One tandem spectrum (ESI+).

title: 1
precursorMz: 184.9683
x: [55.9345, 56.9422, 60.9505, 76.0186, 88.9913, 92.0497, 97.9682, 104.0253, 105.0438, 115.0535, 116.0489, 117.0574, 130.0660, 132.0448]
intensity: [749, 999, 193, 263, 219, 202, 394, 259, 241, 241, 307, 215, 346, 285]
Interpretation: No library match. No formula scored well. RT 0.6 min.

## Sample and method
Source: Pseudomonas aeruginosa
Mass spectrometer: timsTOF Pro
Run details: strain: isolate CH4681; medium: LB medium; method: reversed-phase C18 LC-MS, ESI positive, timsTOF Pro; material: bacterial cell pellet; extract: methanol; time: grown to OD600 about 2
Dataset: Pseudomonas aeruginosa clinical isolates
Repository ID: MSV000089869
